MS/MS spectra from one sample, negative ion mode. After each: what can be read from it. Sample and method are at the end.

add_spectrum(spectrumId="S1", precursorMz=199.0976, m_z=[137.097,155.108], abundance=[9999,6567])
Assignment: C10H15O4-; most likely C10H16O4 as [M-H]-. No structure assigned.
Assigned peaks: 155.108 C9H15O2-; 137.097 C9H13O-

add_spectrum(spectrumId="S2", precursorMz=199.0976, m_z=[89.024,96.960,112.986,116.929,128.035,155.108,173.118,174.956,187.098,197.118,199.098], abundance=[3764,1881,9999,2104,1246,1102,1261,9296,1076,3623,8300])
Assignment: Composition C10H15O4-; not identified further. This scan alone may not settle the call. Much of the strong signal is not assigned to this ion.

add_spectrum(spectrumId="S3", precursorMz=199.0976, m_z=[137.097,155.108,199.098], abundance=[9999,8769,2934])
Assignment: C10H15O4-; most likely C10H16O4 as [M-H]-. No structure assigned.
Assigned peaks: 199.098 C10H15O4- (precursor); 155.108 C9H15O2-; 137.097 C9H13O-

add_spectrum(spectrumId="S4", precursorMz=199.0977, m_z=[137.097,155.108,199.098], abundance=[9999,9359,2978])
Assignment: C10H15O4-; most likely C10H16O4 as [M-H]-. No structure assigned.
Assigned peaks: 199.098 C10H15O4- (precursor); 155.108 C9H15O2-; 137.097 C9H13O-

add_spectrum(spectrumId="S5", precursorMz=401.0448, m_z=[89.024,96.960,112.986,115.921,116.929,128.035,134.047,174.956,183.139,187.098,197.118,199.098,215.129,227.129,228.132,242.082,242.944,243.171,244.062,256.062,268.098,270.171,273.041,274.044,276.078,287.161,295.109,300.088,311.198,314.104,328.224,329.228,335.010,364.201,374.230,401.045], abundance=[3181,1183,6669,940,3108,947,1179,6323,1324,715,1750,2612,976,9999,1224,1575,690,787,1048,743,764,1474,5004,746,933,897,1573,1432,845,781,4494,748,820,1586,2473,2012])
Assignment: Best ion formula, uncertain: C18H13N2O7S-. This scan alone may not settle the call. Much of the strong signal is not assigned to this ion.

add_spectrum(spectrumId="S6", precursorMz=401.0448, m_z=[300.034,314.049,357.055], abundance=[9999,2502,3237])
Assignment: C18H13N2O7S-; most likely C18H14N2O7S as [M-H]-. No structure assigned. Class: Carboxylic acids and derivatives.
Assigned peaks: 357.055 C17H13N2O5S-; 314.049 C16H12NO4S-; 300.034 C15H10NO4S-

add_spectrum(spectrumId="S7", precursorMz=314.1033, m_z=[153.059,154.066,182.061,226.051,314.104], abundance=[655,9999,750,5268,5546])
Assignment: C17H16NO5-; most likely C17H17NO5 as [M-H]-. No structure assigned.
Assigned peaks: 314.104 C17H16NO5- (precursor); 226.051 C13H8NO3-; 182.061 C12H8NO-; 154.066 C11H8N-

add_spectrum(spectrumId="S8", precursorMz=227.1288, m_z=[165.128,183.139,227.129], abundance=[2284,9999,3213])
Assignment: A weak lead: FA 12:2;O2, C12H20O4, [M-H]-.
Assigned peaks: 227.129 C12H19O4- (precursor); 183.139 C11H19O2-; 165.128 C11H17O-
